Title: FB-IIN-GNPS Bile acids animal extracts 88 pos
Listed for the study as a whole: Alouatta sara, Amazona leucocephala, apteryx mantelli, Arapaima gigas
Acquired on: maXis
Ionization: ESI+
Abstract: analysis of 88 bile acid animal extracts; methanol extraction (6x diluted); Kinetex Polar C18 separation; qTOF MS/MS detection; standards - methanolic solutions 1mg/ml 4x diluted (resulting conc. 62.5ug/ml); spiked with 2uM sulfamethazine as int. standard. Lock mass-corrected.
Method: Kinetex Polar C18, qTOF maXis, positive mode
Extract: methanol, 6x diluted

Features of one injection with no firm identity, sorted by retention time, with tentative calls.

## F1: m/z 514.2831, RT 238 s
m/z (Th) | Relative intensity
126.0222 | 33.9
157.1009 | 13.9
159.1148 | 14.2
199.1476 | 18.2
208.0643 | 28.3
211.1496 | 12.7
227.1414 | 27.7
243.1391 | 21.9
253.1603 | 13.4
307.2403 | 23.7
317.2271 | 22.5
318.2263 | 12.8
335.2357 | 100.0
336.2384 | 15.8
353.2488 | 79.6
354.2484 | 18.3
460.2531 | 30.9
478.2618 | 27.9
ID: [M+H]+ of C26H43NO7S; best candidate, uncertain: 7-oxo-taurodeoxycholate, CC(CCC(=O)NCCS(=O)(=O)O)C1CCC2C3C(=O)CC4CC(O)CCC4(C)C3CC(O)C12C. Likely class: Steroids and steroid derivatives. Confidence 0.69.
Possible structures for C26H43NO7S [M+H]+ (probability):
7-oxo-taurodeoxycholate, CC(CCC(=O)NCCS(=O)(=O)O)C1CCC2C3C(=O)CC4CC(O)CCC4(C)C3CC(O)C12C 69%
something else 31%
Peak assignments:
478.2618 C26H40NO5S+ (2 H2O lost)
460.2531 C26H38NO4S+ (3 H2O lost)
354.2484 C16H36NO7+
335.2357 C24H31O+
317.2271 C24H29+
208.0643 C7H14NO4S+
199.1476 C15H19+
157.1009 C12H13+
126.0222 C2H8NO3S+

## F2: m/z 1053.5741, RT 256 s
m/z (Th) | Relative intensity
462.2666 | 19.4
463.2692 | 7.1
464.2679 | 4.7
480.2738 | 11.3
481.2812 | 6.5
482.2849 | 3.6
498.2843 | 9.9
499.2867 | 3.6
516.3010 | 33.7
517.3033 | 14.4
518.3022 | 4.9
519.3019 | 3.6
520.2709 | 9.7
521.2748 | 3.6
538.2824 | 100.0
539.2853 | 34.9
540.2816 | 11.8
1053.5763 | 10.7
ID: Composition C52H90N2NaO14S2+; not identified further. Much of the strong signal is not assigned to this ion.

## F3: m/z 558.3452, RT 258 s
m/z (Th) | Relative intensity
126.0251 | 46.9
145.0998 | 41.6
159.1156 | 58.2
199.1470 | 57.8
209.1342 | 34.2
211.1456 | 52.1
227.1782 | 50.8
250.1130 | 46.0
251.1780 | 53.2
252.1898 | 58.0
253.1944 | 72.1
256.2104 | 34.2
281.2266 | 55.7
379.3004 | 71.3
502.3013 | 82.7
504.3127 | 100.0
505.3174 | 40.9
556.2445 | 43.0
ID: Tentative composition C29H52NO7S+.

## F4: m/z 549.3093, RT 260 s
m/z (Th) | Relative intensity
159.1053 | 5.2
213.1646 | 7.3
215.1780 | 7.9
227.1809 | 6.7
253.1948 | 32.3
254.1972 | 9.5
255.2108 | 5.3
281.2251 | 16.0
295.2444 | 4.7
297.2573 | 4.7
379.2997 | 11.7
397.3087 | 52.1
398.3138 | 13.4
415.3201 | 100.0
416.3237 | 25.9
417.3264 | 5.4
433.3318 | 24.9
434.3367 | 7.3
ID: Composition C27H49O9S+; not identified further. This scan alone may not settle the call.

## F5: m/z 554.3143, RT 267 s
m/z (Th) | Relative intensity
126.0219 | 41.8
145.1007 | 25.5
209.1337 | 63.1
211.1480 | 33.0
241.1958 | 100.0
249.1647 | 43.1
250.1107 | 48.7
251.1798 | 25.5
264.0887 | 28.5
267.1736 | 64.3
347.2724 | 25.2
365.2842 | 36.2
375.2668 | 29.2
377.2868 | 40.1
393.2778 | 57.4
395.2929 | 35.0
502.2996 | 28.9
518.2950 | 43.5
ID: Likely formula C29H47NO7S ([M+H]+, ion C29H48NO7S+). Likely class: Steroids and steroid derivatives. This scan alone may not settle the call. Confidence 0.73.
Possible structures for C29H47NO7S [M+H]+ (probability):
CC(CCCC(C)C1CCC2C3C(O)CC4=CC(=O)CCC4(C)C3CC(O)C12C)C(=O)NCCS(=O)(=O)O (in silico) 14%
something else 86%
Peak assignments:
518.2950 C29H44NO5S+ (2 H2O lost)
393.2778 C27H37O2+
377.2868 C24H41OS+
365.2842 C26H37O+
347.2724 C26H35+
267.1736 C19H23O+
251.1798 C19H23+
250.1107 C10H20NO4S+
249.1647 C19H21+
241.1958 C18H25+
211.1480 C16H19+
145.1007 C11H13+
126.0219 C2H8NO3S+

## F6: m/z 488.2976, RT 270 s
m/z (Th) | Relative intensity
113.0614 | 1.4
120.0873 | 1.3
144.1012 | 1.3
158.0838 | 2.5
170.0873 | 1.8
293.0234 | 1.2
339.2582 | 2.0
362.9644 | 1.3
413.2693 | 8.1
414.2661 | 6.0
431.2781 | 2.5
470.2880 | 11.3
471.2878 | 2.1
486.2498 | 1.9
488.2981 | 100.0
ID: [M+Na]+ of C26H43NO6; a weak lead is glycocholic acid, CC(CCC(=O)NCC(=O)O)C1CCC2C3C(O)CC4CC(O)CCC4(C)C3CC(O)C12C or something close to it. Likely class: Steroids and steroid derivatives. This scan alone may not settle the call. Confidence 0.57.
Peak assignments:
488.2981 precursor
470.2880 C26H41NNaO5+ (H2O lost)
413.2693 C26H37O4+ (H6NNaO2 lost)
144.1012 C7H14NO2+

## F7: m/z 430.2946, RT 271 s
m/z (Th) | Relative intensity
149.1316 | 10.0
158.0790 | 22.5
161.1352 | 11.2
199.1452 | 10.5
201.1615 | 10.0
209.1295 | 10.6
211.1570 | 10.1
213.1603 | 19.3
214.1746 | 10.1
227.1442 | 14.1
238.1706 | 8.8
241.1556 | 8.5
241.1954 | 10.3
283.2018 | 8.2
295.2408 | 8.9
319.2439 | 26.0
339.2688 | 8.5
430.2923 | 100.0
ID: No confident formula. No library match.

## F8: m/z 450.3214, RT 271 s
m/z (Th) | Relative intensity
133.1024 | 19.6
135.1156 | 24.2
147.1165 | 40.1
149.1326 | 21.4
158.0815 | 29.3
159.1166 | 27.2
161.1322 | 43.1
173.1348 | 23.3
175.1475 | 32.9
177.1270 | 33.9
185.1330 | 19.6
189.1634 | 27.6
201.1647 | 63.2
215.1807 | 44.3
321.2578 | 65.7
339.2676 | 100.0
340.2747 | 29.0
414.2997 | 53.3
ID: Likely Glycoursodeoxycholic acid, CC(CCC(=O)NCC(=O)O)C1CCC2C3C(O)CC4CC(O)CCC4(C)C3CCC12C (C26H43NO5, [M+H]+). Likely class: Steroids and steroid derivatives. Confidence 0.82.
Possible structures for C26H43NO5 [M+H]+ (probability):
Glycoursodeoxycholic acid, CC(CCC(=O)NCC(=O)O)C1CCC2C3C(O)CC4CC(O)CCC4(C)C3CCC12C 82%
glycodeoxycholic acid, CC(CCC(=O)NCC(=O)O)C1CCC2C3CCC4CC(O)CCC4(C)C3CC(O)C12C 3%
something else 15%
Peak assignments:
414.2997 C26H40NO3+ (2 H2O lost)
339.2676 C24H35O+
321.2578 C24H33+
201.1647 C15H21+
189.1634 C14H21+
185.1330 C14H17+
177.1270 C12H17O+
175.1475 C13H19+
161.1322 C12H17+
159.1166 C12H15+
158.0815 C7H12NO3+ (piece *C(C)CCC(=O)NCC(=O)O)
149.1326 C11H17+
147.1165 C11H15+
